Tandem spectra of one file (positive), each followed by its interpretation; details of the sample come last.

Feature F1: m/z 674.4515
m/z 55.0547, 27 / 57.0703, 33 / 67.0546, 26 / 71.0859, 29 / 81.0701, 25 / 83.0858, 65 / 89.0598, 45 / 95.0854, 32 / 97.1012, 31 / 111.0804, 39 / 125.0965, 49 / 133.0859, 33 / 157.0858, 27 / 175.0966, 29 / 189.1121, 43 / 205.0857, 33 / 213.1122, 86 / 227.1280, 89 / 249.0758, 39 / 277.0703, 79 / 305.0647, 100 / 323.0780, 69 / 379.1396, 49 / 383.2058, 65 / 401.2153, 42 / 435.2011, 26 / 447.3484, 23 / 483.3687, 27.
Fragments with one fitting formula: 97.1012 C7H13+, 95.0854 C7H11+, 89.0598 C4H9O2+, 83.0858 C6H11+, 81.0701 C6H9+, 71.0859 C5H11+, 67.0546 C5H7+, 57.0703 C4H9+, 55.0547 C4H7+. No confident formula. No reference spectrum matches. tR 323 s.

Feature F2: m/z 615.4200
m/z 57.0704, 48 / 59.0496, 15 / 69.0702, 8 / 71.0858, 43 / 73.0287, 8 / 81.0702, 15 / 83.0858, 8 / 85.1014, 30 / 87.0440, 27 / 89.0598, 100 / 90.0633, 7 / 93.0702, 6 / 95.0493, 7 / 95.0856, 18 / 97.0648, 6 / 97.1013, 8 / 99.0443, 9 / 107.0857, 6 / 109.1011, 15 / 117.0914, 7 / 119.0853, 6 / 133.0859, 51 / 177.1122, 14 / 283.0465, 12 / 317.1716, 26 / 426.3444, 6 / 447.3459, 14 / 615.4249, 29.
Tentative composition C35H60NaO7+. This scan alone may not settle the call. tR 323 s.
Assigned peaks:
- m/z 615.4249 C35H60NaO7+ precursor
- m/z 317.1716 C17H26NaO4+
- m/z 119.0853 C9H11+
- m/z 117.0914 C6H13O2+
- m/z 109.1011 C8H13+
- m/z 107.0857 C8H11+
- m/z 99.0443 C5H7O2+
- m/z 97.1013 C7H13+
- m/z 97.0648 C6H9O+
- m/z 95.0856 C7H11+
- m/z 95.0493 C6H7O+
- m/z 93.0702 C7H9+
- m/z 87.0440 C4H7O2+
- m/z 85.1014 C6H13+
- m/z 83.0858 C6H11+
- m/z 81.0702 C6H9+
- m/z 73.0287 C3H5O2+
- m/z 71.0858 C5H11+
- m/z 69.0702 C5H9+
- m/z 59.0496 C3H7O+
- m/z 57.0704 C4H9+

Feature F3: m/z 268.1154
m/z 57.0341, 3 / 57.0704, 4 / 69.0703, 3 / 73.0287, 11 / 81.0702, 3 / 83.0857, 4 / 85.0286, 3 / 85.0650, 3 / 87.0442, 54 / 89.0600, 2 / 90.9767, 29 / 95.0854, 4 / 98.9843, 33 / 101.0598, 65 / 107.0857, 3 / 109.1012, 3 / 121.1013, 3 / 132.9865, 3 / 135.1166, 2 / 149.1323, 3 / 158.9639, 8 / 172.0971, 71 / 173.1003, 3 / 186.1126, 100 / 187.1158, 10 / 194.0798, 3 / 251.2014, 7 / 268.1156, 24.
Ion C11H19NNaO5+, likely [M+Na]+ of C11H19NO5; structure open. Likely class: Carboxylic acids and derivatives. This ion alone may not settle the call. tR 323 s.
Assigned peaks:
- m/z 268.1156 C11H19NNaO5+ precursor
- m/z 186.1126 C9H16NO3+ loss of C2H3NaO2
- m/z 172.0971 C8H14NO3+ loss of C3H5NaO2
- m/z 101.0598 C5H9O2+ loss of C6H10NNaO3
- m/z 87.0442 C4H7O2+ loss of C7H12NNaO3
- m/z 73.0287 C3H5O2+ loss of C8H14NNaO3

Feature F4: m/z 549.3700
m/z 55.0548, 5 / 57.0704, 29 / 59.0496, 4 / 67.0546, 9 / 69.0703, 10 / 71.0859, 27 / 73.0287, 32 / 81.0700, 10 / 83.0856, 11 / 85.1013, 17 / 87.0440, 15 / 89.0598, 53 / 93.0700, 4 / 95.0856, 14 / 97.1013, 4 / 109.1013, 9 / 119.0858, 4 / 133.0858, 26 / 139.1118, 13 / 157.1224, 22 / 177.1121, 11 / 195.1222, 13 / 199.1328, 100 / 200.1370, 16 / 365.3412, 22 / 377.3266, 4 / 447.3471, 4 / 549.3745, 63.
Fragments with one fitting formula: 109.1013 C8H13+, 95.0856 C7H11+, 89.0598 C4H9O2+, 87.0440 C4H7O2+, 85.1013 C6H13+, 83.0856 C6H11+, 81.0700 C6H9+, 73.0287 C3H5O2+, 71.0859 C5H11+, 69.0703 C5H9+, 67.0546 C5H7+, 57.0704 C4H9+. No confident formula. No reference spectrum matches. tR 324 s.

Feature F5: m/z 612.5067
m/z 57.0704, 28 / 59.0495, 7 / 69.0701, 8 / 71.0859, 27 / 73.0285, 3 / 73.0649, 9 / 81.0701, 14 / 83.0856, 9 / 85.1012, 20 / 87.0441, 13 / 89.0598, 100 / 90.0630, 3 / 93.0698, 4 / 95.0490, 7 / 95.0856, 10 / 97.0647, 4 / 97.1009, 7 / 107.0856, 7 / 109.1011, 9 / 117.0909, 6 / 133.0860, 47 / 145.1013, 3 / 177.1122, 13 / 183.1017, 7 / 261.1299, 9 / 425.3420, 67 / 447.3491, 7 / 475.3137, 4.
Ion C32H70NO9+, likely [M+NH4]+ of C32H66O9; structure open. tR 325 s.
Assigned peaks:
- m/z 183.1017 C10H15O3+
- m/z 117.0909 C6H13O2+
- m/z 109.1011 C8H13+
- m/z 107.0856 C8H11+
- m/z 97.1009 C7H13+
- m/z 95.0856 C7H11+
- m/z 95.0490 C6H7O+
- m/z 87.0441 C4H7O2+
- m/z 85.1012 C6H13+
- m/z 83.0856 C6H11+
- m/z 81.0701 C6H9+
- m/z 73.0649 C4H9O+
- m/z 71.0859 C5H11+
- m/z 69.0701 C5H9+
- m/z 59.0495 C3H7O+
- m/z 57.0704 C4H9+
Chance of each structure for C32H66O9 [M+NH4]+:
- CCCCCCCCCCCCCCCCOCCOCCOCCOCCOCCOCCOCCOCCO: 47%
- other: 53%

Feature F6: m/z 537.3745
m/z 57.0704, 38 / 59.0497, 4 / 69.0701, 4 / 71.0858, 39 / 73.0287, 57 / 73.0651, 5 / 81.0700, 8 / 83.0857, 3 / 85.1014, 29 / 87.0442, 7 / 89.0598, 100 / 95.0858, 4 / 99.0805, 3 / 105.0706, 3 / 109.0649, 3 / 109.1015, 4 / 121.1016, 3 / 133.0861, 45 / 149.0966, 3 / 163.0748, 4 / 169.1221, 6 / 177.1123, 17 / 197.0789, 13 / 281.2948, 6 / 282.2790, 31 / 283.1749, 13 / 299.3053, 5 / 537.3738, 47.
Tentative composition C29H54NaO7+. tR 325 s.
Assigned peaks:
- m/z 537.3738 C29H54NaO7+ precursor
- m/z 283.1749 C12H27O7+
- m/z 197.0789 C8H14NaO4+
- m/z 169.1221 C10H17O2+
- m/z 163.0748 C10H11O2+
- m/z 109.1015 C8H13+
- m/z 95.0858 C7H11+
- m/z 87.0442 C4H7O2+
- m/z 85.1014 C6H13+
- m/z 81.0700 C6H9+
- m/z 73.0651 C4H9O+
- m/z 73.0287 C3H5O2+
- m/z 71.0858 C5H11+
- m/z 69.0701 C5H9+
- m/z 57.0704 C4H9+

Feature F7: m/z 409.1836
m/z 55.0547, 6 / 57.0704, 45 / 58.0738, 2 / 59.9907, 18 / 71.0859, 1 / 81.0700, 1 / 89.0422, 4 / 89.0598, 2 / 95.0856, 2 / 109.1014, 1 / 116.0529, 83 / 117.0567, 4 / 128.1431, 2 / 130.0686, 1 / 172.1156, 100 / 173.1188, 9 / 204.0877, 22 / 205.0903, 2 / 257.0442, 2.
Fragments with one fitting formula: 57.0704 C4H9+, 55.0547 C4H7+. No confident formula. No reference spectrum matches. tR 325 s.

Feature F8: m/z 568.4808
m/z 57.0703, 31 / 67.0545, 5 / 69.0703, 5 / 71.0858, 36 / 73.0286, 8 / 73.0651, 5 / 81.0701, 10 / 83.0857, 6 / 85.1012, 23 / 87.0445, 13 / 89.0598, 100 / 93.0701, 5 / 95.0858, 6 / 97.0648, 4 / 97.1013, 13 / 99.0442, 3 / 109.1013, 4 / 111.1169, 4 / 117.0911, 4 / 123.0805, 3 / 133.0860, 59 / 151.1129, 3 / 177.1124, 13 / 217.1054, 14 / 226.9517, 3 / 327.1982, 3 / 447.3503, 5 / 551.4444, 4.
Tentatively CCCCCCCCCCCCCCCCOCCOCCOCCOCCOCCOCCOCCO or a related isomer (C30H62O8, [M+NH4]+). tR 325 s.
Assigned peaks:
- m/z 117.0911 C6H13O2+
- m/z 111.1169 C8H15+
- m/z 97.1013 C7H13+
- m/z 97.0648 C6H9O+
- m/z 95.0858 C7H11+
- m/z 93.0701 C7H9+
- m/z 87.0445 C4H7O2+
- m/z 85.1012 C6H13+
- m/z 83.0857 C6H11+
- m/z 81.0701 C6H9+
- m/z 73.0651 C4H9O+
- m/z 73.0286 C3H5O2+
- m/z 71.0858 C5H11+
- m/z 69.0703 C5H9+
- m/z 67.0545 C5H7+
- m/z 57.0703 C4H9+
Chance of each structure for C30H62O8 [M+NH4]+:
- CCCCCCCCCCCCCCCCOCCOCCOCCOCCOCCOCCOCCO: 64%
- other: 36%

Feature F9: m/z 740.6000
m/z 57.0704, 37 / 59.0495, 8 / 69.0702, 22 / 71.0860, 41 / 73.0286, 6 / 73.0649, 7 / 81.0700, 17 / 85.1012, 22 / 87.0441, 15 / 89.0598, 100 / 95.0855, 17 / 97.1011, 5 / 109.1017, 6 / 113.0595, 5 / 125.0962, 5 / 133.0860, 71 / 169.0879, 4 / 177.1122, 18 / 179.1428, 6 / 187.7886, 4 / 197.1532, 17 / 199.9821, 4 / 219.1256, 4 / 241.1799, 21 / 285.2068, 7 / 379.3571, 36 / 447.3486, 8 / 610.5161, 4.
Fragments with one fitting formula: 109.1017 C8H13+, 97.1011 C7H13+, 95.0855 C7H11+, 89.0598 C4H9O2+, 87.0441 C4H7O2+, 85.1012 C6H13+, 81.0700 C6H9+, 73.0286 C3H5O2+, 71.0860 C5H11+, 69.0702 C5H9+, 59.0495 C3H7O+, 57.0704 C4H9+. No confident formula. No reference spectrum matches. tR 326 s.

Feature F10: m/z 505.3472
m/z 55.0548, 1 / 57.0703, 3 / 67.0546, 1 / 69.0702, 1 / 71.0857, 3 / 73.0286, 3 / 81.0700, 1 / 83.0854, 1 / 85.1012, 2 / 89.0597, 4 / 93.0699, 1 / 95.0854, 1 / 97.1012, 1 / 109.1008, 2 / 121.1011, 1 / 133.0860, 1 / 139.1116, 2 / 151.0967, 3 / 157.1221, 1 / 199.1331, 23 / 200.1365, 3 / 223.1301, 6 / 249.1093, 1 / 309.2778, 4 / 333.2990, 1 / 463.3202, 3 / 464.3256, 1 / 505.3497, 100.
Fragments with one fitting formula: 109.1008 C8H13+, 95.0854 C7H11+, 89.0597 C4H9O2+, 85.1012 C6H13+, 81.0700 C6H9+, 73.0286 C3H5O2+, 71.0857 C5H11+, 57.0703 C4H9+. Formula candidates: C25H49N2O8+ (90% of fragment height). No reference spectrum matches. tR 326 s.

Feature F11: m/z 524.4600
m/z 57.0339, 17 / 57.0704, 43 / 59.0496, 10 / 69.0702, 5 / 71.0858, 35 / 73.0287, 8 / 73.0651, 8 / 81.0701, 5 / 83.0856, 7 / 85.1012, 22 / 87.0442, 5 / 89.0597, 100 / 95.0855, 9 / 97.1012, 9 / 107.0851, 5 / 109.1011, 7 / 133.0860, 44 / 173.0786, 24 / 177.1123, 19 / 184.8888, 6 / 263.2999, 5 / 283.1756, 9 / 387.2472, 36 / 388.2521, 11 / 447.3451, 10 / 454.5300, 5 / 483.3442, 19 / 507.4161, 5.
Fragments with one fitting formula: 109.1011 C8H13+, 97.1012 C7H13+, 95.0855 C7H11+, 89.0597 C4H9O2+, 87.0442 C4H7O2+, 85.1012 C6H13+, 83.0856 C6H11+, 73.0287 C3H5O2+, 71.0858 C5H11+, 69.0702 C5H9+, 59.0496 C3H7O+, 57.0704 C4H9+, 57.0339 C3H5O+. No confident formula. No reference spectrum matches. tR 326 s.

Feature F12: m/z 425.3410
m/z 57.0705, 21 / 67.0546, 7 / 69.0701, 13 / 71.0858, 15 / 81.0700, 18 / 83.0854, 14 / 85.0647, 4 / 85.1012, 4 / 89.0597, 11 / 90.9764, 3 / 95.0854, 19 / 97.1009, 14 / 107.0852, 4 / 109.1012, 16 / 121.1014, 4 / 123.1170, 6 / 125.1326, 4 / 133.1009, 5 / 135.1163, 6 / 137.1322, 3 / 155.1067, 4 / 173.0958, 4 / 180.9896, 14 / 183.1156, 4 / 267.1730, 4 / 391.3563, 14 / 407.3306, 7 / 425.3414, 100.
Tentative composition C29H45O2+. tR 326 s.
Assigned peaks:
- m/z 425.3414 C29H45O2+ precursor
- m/z 407.3306 C29H43O+ loss of H2O
- m/z 267.1730 C19H23O+ loss of C10H22O
- m/z 173.0958 C12H13O+
- m/z 155.1067 C9H15O2+
- m/z 137.1322 C10H17+
- m/z 135.1163 C10H15+
- m/z 133.1009 C10H13+
- m/z 125.1326 C9H17+
- m/z 123.1170 C9H15+
- m/z 121.1014 C9H13+
- m/z 109.1012 C8H13+
- m/z 107.0852 C8H11+
- m/z 97.1009 C7H13+
- m/z 95.0854 C7H11+
- m/z 85.1012 C6H13+
- m/z 85.0647 C5H9O+
- m/z 83.0854 C6H11+
- m/z 81.0700 C6H9+
- m/z 71.0858 C5H11+
- m/z 69.0701 C5H9+
- m/z 67.0546 C5H7+
- m/z 57.0705 C4H9+

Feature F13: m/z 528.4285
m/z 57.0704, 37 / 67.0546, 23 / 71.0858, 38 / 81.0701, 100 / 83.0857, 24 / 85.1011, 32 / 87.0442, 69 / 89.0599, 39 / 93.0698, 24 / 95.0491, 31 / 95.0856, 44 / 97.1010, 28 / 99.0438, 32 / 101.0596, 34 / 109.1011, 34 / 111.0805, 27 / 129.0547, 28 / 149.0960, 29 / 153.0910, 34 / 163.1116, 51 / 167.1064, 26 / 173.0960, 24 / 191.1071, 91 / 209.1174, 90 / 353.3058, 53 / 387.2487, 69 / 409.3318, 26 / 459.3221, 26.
Tentative composition C30H58NO6+. tR 327 s.
Assigned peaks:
- m/z 409.3318 C25H45O4+ loss of C5H13NO2
- m/z 353.3058 C22H41O3+ loss of C8H17NO3
- m/z 209.1174 C12H17O3+
- m/z 191.1071 C12H15O2+
- m/z 173.0960 C12H13O+
- m/z 167.1064 C10H15O2+
- m/z 163.1116 C11H15O+
- m/z 153.0910 C9H13O2+
- m/z 149.0960 C10H13O+
- m/z 129.0547 C6H9O3+
- m/z 111.0805 C7H11O+
- m/z 109.1011 C8H13+
- m/z 101.0596 C5H9O2+
- m/z 99.0438 C5H7O2+
- m/z 97.1010 C7H13+
- m/z 95.0856 C7H11+
- m/z 95.0491 C6H7O+
- m/z 93.0698 C7H9+
- m/z 87.0442 C4H7O2+
- m/z 85.1011 C6H13+
- m/z 83.0857 C6H11+
- m/z 81.0701 C6H9+
- m/z 71.0858 C5H11+
- m/z 67.0546 C5H7+
- m/z 57.0704 C4H9+

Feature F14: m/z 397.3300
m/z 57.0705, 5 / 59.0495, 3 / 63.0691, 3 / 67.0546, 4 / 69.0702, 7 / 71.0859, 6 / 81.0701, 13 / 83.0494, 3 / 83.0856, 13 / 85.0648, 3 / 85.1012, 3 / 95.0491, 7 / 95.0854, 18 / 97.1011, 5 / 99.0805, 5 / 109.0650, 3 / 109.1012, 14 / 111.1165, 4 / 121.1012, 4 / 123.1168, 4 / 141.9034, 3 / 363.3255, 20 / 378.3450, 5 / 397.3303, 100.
Tentative composition C24H45O4+. tR 327 s.
Assigned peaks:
- m/z 397.3303 C24H45O4+ precursor
- m/z 123.1168 C9H15+
- m/z 121.1012 C9H13+
- m/z 111.1165 C8H15+
- m/z 109.1012 C8H13+
- m/z 109.0650 C7H9O+
- m/z 99.0805 C6H11O+
- m/z 97.1011 C7H13+
- m/z 95.0854 C7H11+
- m/z 95.0491 C6H7O+
- m/z 85.1012 C6H13+
- m/z 85.0648 C5H9O+
- m/z 83.0856 C6H11+
- m/z 83.0494 C5H7O+
- m/z 81.0701 C6H9+
- m/z 71.0859 C5H11+
- m/z 69.0702 C5H9+
- m/z 67.0546 C5H7+
- m/z 59.0495 C3H7O+
- m/z 57.0705 C4H9+

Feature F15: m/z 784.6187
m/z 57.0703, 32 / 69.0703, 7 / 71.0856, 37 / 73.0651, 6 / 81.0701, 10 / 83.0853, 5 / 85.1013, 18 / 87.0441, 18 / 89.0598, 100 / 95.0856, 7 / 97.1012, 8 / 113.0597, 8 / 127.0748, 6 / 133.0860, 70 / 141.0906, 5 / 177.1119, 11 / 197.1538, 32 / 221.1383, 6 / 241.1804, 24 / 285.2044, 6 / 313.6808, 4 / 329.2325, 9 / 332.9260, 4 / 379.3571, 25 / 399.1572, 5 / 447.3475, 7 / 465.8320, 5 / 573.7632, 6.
Fragments with one fitting formula: 97.1012 C7H13+, 95.0856 C7H11+, 89.0598 C4H9O2+, 87.0441 C4H7O2+, 85.1013 C6H13+, 81.0701 C6H9+, 73.0651 C4H9O+, 71.0856 C5H11+, 69.0703 C5H9+, 57.0703 C4H9+. No confident formula. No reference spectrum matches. tR 327 s.

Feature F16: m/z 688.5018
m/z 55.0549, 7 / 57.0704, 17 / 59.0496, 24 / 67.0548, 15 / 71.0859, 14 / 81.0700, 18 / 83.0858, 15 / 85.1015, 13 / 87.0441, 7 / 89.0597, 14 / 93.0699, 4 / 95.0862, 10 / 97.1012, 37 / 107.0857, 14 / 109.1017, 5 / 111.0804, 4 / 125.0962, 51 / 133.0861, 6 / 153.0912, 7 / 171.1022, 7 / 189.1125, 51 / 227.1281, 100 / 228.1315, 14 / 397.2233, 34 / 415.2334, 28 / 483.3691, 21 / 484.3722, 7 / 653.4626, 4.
Tentative composition C37H70NO10+. tR 328 s.
Assigned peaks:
- m/z 653.4626 C37H65O9+ loss of H2O + NH3
- m/z 483.3691 C28H51O6+
- m/z 415.2334 C21H35O8+
- m/z 227.1281 C12H19O4+
- m/z 189.1125 C9H17O4+
- m/z 171.1022 C9H15O3+
- m/z 153.0912 C9H13O2+
- m/z 111.0804 C7H11O+
- m/z 109.1017 C8H13+
- m/z 107.0857 C8H11+
- m/z 97.1012 C7H13+
- m/z 95.0862 C7H11+
- m/z 93.0699 C7H9+
- m/z 87.0441 C4H7O2+
- m/z 85.1015 C6H13+
- m/z 83.0858 C6H11+
- m/z 81.0700 C6H9+
- m/z 71.0859 C5H11+
- m/z 67.0548 C5H7+
- m/z 59.0496 C3H7O+
- m/z 57.0704 C4H9+
- m/z 55.0549 C4H7+

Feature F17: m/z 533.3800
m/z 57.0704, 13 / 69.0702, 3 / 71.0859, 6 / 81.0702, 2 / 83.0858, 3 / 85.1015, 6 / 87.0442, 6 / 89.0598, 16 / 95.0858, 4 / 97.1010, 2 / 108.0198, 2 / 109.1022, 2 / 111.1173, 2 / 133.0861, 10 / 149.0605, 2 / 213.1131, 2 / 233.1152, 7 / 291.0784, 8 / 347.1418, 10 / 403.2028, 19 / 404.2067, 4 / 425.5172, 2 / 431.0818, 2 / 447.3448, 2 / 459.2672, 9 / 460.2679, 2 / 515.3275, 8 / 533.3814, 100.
Ion C30H54NaO6+, likely [M+Na]+ of C30H54O6; structure open. This scan alone may not settle the call. tR 329 s.
Assigned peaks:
- m/z 533.3814 C30H54NaO6+ precursor
- m/z 233.1152 C12H18NaO3+
- m/z 213.1131 C11H17O4+
- m/z 149.0605 C9H9O2+
- m/z 111.1173 C8H15+
- m/z 109.1022 C8H13+
- m/z 108.0198 C6H4O2+•
- m/z 97.1010 C7H13+
- m/z 95.0858 C7H11+
- m/z 87.0442 C4H7O2+
- m/z 85.1015 C6H13+
- m/z 83.0858 C6H11+
- m/z 81.0702 C6H9+
- m/z 71.0859 C5H11+
- m/z 69.0702 C5H9+
- m/z 57.0704 C4H9+

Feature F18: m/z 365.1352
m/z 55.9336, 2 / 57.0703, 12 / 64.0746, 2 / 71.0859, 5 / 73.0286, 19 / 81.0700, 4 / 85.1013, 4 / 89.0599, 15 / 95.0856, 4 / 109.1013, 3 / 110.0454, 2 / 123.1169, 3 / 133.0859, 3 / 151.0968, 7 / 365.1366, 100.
[M+Na]+ of C20H22O5; best candidate, uncertain: Di(propylene glycol) dibenzoate, CC(COCC(C)OC(=O)c1ccccc1)OC(=O)c1ccccc1. This ion alone may not settle the call. tR 329 s.
Assigned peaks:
- m/z 365.1366 C20H22NaO5+ precursor
- m/z 151.0968 C6H15O4+
- m/z 123.1169 C9H15+
- m/z 109.1013 C8H13+
- m/z 95.0856 C7H11+
- m/z 85.1013 C6H13+
- m/z 81.0700 C6H9+
- m/z 73.0286 C3H5O2+
- m/z 71.0859 C5H11+
- m/z 57.0703 C4H9+

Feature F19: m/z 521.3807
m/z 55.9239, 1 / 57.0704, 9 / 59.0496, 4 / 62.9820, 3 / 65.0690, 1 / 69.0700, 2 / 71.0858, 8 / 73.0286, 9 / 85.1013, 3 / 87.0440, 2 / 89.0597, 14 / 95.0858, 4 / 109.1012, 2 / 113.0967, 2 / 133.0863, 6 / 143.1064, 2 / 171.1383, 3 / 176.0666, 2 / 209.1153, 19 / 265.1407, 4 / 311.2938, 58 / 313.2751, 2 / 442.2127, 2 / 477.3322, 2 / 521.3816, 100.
Tentative composition C29H54NaO6+. tR 332 s.
Assigned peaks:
- m/z 521.3816 C29H54NaO6+ precursor
- m/z 311.2938 C20H39O2+
- m/z 265.1407 C13H22NaO4+
- m/z 209.1153 C10H18NaO3+
- m/z 171.1383 C10H19O2+
- m/z 95.0858 C7H11+
- m/z 85.1013 C6H13+
- m/z 73.0286 C3H5O2+
- m/z 71.0858 C5H11+
- m/z 59.0496 C3H7O+
- m/z 57.0704 C4H9+

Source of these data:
Sample origin: Homo sapiens
Acquired on: Q Exactive
This injection: extract: ethanol-water (9:1); material: arm skin swab; method: C18 reverse phase, positive ESI, Q Exactive; time: day 1
